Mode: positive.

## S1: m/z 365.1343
71.049 (210, C4H7O+), 81.034 (76, C5H5O+), 85.028 (119, C4H5O2+), 87.044 (81, C4H7O2+), 97.029 (64, C5H5O2+), 99.044 (94, C5H7O2+), 99.080 (486, C6H11O+), 109.029 (56, C6H5O2+), 115.075 (57, C6H11O2+), 123.044 (80, C7H7O2+), 127.038 (91, C6H7O3+), 140.068 (78), 151.039 (570, C8H7O3+), 165.090 (56, C8H14NaO2+), 167.070 (642, C9H11O3+), 169.086 (100, C9H13O3+), 181.050 (58, C9H9O4+), 234.135 (989), 289.002 (161), 303.086 (528), 304.089 (69), 365.136 (999, C20H22NaO5+ (precursor))
What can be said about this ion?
Ion formula probably C20H22NaO5+. This ion alone may not settle the call. (p = 0.52). tR 0.8 min.

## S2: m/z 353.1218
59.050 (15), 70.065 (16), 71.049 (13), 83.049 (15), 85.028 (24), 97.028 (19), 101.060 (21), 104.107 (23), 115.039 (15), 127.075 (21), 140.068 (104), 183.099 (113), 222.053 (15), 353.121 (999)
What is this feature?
Fragments with one fitting formula: 115.039 C5H7O3+, 104.107 C5H14NO+, 85.028 C4H5O2+, 70.065 C4H8N+, 59.050 C3H7O+. Commonly read as 104.107 (choline), though other structures fit. Formula: undetermined. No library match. tR 0.8 min.

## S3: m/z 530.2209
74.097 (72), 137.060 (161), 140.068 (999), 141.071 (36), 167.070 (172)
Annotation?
Ion formula probably C24H36NO12+. This scan alone may not settle the call. Some main peaks are unassigned, so the spectrum may be mixed. tR 0.8 min.

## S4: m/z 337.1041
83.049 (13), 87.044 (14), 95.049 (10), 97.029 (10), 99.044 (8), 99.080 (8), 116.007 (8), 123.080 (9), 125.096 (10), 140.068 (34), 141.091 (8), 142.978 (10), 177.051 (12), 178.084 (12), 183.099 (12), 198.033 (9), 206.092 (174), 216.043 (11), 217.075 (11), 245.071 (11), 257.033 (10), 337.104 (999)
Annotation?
Ion formula probably C18H18NaO5+. This scan alone may not settle the call. tR 0.9 min.

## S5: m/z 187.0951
79.054 (61, C6H7+), 81.070 (756, C6H9+), 82.065 (51), 83.086 (153, C6H11+), 95.085 (195, C7H11+ loss of C2H4O4), 97.065 (135, C6H9O+ loss of C3H6O3), 98.096 (205), 99.044 (65, C5H7O2+ loss of C4H8O2), 99.080 (576, C6H11O+ loss of C3H4O3), 109.065 (432, C7H9O+ loss of C2H6O3), 110.068 (49), 111.044 (64, C6H7O2+ loss of C3H8O2), 123.080 (379), 126.091 (675), 127.075 (440, C7H11O2+ loss of C2H4O2), 127.095 (62), 141.091 (999, C8H13O2+ loss of CH2O2), 142.095 (106), 142.123 (51), 144.102 (82), 151.075 (156, C9H11O2+ loss of 2 H2O), 169.086 (266, C9H13O3+ loss of H2O)
Annotation?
C9H15O4+; most likely C9H14O4 as [M+H]+. No structure assigned. This scan alone may not settle the call. (p = 0.82). tR 0.7 min.

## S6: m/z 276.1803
81.070 (288, C6H9+), 83.049 (325, C5H7O+), 87.044 (255, C4H7O2+), 95.049 (436, C6H7O+), 97.065 (634, C6H9O+), 99.044 (563, C5H7O2+), 104.107 (422, C5H14NO+), 109.065 (360, C7H9O+), 125.060 (264, C7H9O2+), 137.024 (321, C7H5O3+), 153.091 (343), 170.090 (330), 181.086 (347, C10H13O3+ loss of C3H13NO2), 205.086 (303), 205.122 (262, C13H17O2+ loss of H9NO3), 215.089 (424), 223.097 (544), 223.132 (307, C13H19O3+ loss of 2 H2O + NH3), 229.002 (453), 241.106 (724), 241.143 (312, C13H21O4+ loss of H2O + NH3), 259.115 (999)
What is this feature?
Composition C13H26NO5+; not identified further. This ion alone may not settle the call. (p = 0.93). tR 0.7 min.

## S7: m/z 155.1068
56.965 (231), 67.055 (228, C5H7+ loss of C4H8O2), 71.049 (280, C4H7O+ loss of C5H8O), 81.070 (312, C6H9+ loss of C3H6O2), 85.065 (202, C5H9O+ loss of C4H6O), 86.060 (428), 93.070 (132, C7H9+ loss of C2H6O2), 95.049 (471, C6H7O+ loss of C3H8O), 95.086 (338, C7H11+ loss of C2H4O2), 97.065 (580, C6H9O+ loss of C3H6O), 98.060 (999), 99.044 (349, C5H7O2+ loss of C4H8), 109.065 (422, C7H9O+ loss of C2H6O), 109.101 (185, C8H13+ loss of CH2O2), 122.012 (148), 127.075 (254, C7H11O2+ loss of C2H4), 137.060 (137), 137.096 (139, C9H13O+ loss of H2O), 144.026 (189), 151.039 (123), 153.031 (159), 155.107 (560, C9H15O2+ (precursor))
Which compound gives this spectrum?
C9H15O2+; most likely C9H14O2 as [M+H]+. No structure assigned. (p = 0.93). tR 0.9 min.

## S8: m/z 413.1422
55.949 (7), 74.096 (10), 97.029 (15, C5H5O2+), 140.068 (205), 175.042 (9), 181.927 (9), 185.028 (10), 185.042 (48, C6H10NaO5+), 189.052 (43, C9H10NaO3+), 197.762 (8), 227.125 (10, C10H20NaO4+), 250.082 (122, C11H15NaO5+•), 250.108 (11), 251.089 (142, C11H16NaO5+), 335.067 (10), 413.142 (999, C17H26NaO10+ (precursor))
What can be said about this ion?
C17H26NaO10+; most likely C17H26O10 as [M+Na]+. No structure assigned. (p = 0.96). tR 0.8 min.
Ranked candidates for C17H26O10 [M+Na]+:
  COc1cc(CC(O)CO)cc(OC)c1OC1OC(CO)C(O)C(O)C1O 48%
  other 52%

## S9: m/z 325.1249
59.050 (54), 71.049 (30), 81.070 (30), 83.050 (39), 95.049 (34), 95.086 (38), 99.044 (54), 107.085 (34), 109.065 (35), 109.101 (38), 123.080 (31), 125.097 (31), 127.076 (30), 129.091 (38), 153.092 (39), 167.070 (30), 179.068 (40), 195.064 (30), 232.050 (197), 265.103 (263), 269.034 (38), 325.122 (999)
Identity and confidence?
Precursor loses C2H4O2 to 265.103, C6H10O4 to 179.068. Fragments with one fitting formula: 153.092 C9H13O2+, 127.076 C7H11O2+, 109.101 C8H13+, 107.085 C8H11+, 95.086 C7H11+, 83.050 C5H7O+, 81.070 C6H9+, 71.049 C4H7O+, 59.050 C3H7O+. Tentative formulas, best first: C14H22NaO7+, score 0.13. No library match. tR 0.8 min.

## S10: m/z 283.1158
87.044 (18, C4H7O2+), 89.059 (35, C4H9O2+), 93.070 (19, C7H9+), 95.049 (32, C6H7O+), 99.044 (58, C5H7O2+), 101.060 (15, C5H9O2+), 107.049 (17, C7H7O+), 107.085 (17, C8H11+), 109.065 (18, C7H9O+), 121.028 (151, C7H5O2+), 126.054 (34), 131.049 (73, C9H7O+), 137.059 (18, C8H9O2+), 163.076 (73, C10H11O2+), 167.069 (32), 170.044 (35), 209.079 (15, C9H14NaO4+ loss of C3H6O2), 223.094 (105, C10H16NaO4+ loss of C2H4O2), 242.995 (37), 265.104 (33, C12H18NaO5+ loss of H2O), 265.142 (31), 283.114 (999, C12H20NaO6+ (precursor))
Best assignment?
Ion formula probably C12H20NaO6+. This scan alone may not settle the call. (p = 0.72). tR 0.7 min.

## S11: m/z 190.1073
56.965 (270), 81.070 (300, C6H9+), 85.065 (569, C5H9O+), 87.044 (262, C4H7O2+), 95.049 (575, C6H7O+ loss of C2H9NO3), 97.065 (512, C6H9O+ loss of C2H7NO3), 107.086 (312), 109.065 (279, C7H9O+ loss of CH7NO3), 111.044 (431, C6H7O2+ loss of C2H9NO2), 111.081 (478, C7H11O+ loss of CH5NO3), 113.060 (606, C6H9O2+ loss of C2H7NO2), 115.039 (999, C5H7O3+ loss of C3H9NO), 125.060 (698, C7H9O2+ loss of CH7NO2), 127.075 (260, C7H11O2+ loss of CH5NO2), 131.085 (318), 139.982 (266), 143.034 (539), 144.138 (293), 149.096 (277), 153.055 (329), 153.090 (279), 167.977 (665)
Annotation?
C8H16NO4+; most likely C8H12O4 as [M+NH4]+. No structure assigned. (p = 0.88). tR 0.7 min.

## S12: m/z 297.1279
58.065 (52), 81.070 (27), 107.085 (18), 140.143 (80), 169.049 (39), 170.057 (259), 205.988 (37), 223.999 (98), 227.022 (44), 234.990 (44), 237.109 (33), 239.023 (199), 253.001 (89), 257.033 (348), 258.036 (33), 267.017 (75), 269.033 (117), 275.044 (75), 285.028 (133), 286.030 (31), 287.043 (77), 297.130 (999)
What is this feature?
Fragments with one fitting formula: 140.143 C9H18N+, 107.085 C8H11+, 81.070 C6H9+, 58.065 C3H8N+. Formula: undetermined. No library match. tR 0.8 min.

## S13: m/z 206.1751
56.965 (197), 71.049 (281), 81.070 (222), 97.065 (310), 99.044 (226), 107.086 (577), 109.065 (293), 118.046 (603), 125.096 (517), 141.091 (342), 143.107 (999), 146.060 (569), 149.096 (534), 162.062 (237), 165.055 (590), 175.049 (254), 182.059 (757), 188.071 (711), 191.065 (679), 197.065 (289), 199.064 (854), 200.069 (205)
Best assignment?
C10H24NO3+; most likely C10H20O3 as [M+NH4]+. No structure assigned. Some main peaks are unassigned, so the spectrum may be mixed. tR 0.9 min.

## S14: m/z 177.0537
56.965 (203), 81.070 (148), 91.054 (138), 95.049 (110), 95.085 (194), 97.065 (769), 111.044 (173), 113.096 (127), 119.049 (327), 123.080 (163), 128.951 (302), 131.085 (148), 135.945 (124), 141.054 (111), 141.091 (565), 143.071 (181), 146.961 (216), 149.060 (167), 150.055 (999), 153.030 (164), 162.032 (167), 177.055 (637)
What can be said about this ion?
Reads as calcium adduct ion (CaC4H13N2O3+). (p = 0.71). tR 0.8 min.

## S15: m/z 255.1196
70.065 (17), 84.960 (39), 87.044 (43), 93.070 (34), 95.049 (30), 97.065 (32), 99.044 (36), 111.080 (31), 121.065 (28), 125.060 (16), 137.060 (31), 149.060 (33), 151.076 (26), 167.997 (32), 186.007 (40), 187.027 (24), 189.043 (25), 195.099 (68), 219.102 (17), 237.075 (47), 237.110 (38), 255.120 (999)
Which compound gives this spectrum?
Precursor loses H2O to 237.110, C2H4O2 to 195.099. Fragments with one fitting formula: 99.044 C5H7O2+, 93.070 C7H9+, 87.044 C4H7O2+. Formula: undetermined. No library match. tR 0.7 min.

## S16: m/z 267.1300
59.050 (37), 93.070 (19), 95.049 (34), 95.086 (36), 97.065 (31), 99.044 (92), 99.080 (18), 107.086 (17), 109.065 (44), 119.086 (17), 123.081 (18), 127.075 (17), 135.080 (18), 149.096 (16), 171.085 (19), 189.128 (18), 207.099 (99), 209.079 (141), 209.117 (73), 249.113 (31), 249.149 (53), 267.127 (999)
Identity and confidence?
Fragments with one fitting formula: 107.086 C8H11+, 97.065 C6H9O+, 95.086 C7H11+, 93.070 C7H9+, 59.050 C3H7O+. Formula: undetermined. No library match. tR 0.8 min.

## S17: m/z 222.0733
81.070 (146, C6H9+), 95.049 (250, C6H7O+), 97.065 (144, C6H9O+), 99.044 (411, C5H7O2+), 105.070 (139, C8H9+), 107.086 (184, C8H11+), 109.065 (197, C7H9O+), 119.086 (152, C9H11+), 121.065 (179, C8H9O+), 123.080 (256), 125.060 (160, C7H9O2+ loss of C2H4NNaO2), 135.080 (211, C9H11O+ loss of H2NNaO3), 137.060 (173, C8H9O2+ loss of CH4NNaO2), 161.096 (163), 163.075 (305), 163.112 (160), 165.091 (175), 187.097 (168), 204.063 (999, C9H11NNaO3+ loss of H2O), 205.086 (164), 205.123 (144), 222.074 (628, C9H13NNaO4+ (precursor))
Best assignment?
C9H13NNaO4+; most likely C9H13NO4 as [M+Na]+. No structure assigned. (p = 0.77). tR 0.8 min.

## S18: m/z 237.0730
81.070 (66, C6H9+), 83.049 (69, C5H7O+), 85.040 (247), 86.060 (346), 87.044 (355, C4H7O2+), 93.070 (67, C7H9+), 95.049 (85, C6H7O+), 95.085 (89, C7H11+), 97.065 (109, C6H9O+), 99.044 (114, C5H7O2+), 123.080 (39), 125.060 (68, C7H9O2+), 137.059 (66), 139.075 (99, C8H11O2+ loss of C2H3NaO3), 155.107 (391), 156.110 (42), 163.075 (40, C10H11O2+ loss of H3NaO3), 173.117 (80), 177.052 (77, C8H10NaO3+ loss of C2H4O2), 191.069 (76), 213.023 (37), 237.073 (999, C10H14NaO5+ (precursor))
Best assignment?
C10H14NaO5+; most likely C10H14O5 as [M+Na]+. No structure assigned. (p = 0.78). tR 0.7 min.

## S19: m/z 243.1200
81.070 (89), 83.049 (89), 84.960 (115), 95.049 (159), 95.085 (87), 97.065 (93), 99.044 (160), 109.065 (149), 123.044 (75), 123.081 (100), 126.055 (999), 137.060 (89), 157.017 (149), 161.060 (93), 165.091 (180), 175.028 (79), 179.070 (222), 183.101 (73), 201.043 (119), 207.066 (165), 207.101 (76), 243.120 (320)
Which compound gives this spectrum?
Ion formula probably C10H20NaO5+. This ion alone may not settle the call. Some main peaks are unassigned, so the spectrum may be mixed. tR 0.7 min.

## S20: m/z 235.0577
85.040 (166), 86.060 (176), 87.044 (183, C4H7O2+), 89.060 (91, C4H9O2+), 93.070 (97, C7H9+), 95.049 (159, C6H7O+), 95.086 (60, C7H11+), 97.065 (99, C6H9O+), 99.044 (145, C5H7O2+), 111.080 (100, C7H11O+), 123.044 (74, C7H7O2+), 135.080 (90), 139.075 (148, C8H11O2+ loss of C2HNaO3), 141.055 (76, C7H9O3+ loss of C3H3NaO2), 153.091 (100), 155.107 (368), 163.075 (128), 173.118 (96), 181.086 (249), 189.044 (65), 199.097 (269), 235.058 (999, C10H12NaO5+ (precursor))
What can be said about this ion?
Ion formula probably C10H12NaO5+. This ion alone may not settle the call. (p = 0.77). tR 0.8 min.

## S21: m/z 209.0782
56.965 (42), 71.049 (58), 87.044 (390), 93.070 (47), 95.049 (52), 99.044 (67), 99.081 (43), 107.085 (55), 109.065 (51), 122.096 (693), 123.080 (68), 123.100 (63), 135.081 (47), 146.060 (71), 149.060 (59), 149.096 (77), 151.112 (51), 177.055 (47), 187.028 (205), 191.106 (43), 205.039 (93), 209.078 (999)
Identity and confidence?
Composition C9H14NaO4+; not identified further. This ion alone may not settle the call. tR 0.7 min.

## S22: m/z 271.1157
87.044 (224, C4H7O2+), 95.049 (80, C6H7O+), 95.085 (87, C7H11+), 99.044 (102, C5H7O2+), 103.039 (90, C4H7O3+), 104.107 (185), 105.069 (39, C8H9+), 107.086 (31, C8H11+), 109.065 (37, C7H9O+), 125.059 (39, C7H9O2+), 147.080 (32, C10H11O+), 151.076 (38, C9H11O2+), 165.091 (38, C10H13O2+), 167.070 (90, C9H11O3+), 169.086 (40, C9H13O3+), 192.038 (54), 201.043 (107), 219.122 (33, C10H19O5+ loss of CHNaO), 225.042 (73), 239.089 (41, C10H16NaO5+ loss of CH4O), 253.107 (71), 271.115 (999, C11H20NaO6+ (precursor))
Annotation?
C11H20NaO6+; most likely C11H20O6 as [M+Na]+. No structure assigned. This scan alone may not settle the call. (p = 0.82). tR 0.7 min.

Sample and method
Source: Homo sapiens
Mass spectrometer: Q Exactive
Sample: material: oral cavity swab; time: day 5; method: C18 reverse phase, positive ESI, Q Exactive; extract: ethanol-water (9:1)
Tags: SEED, untargeted metabolomics, fecal
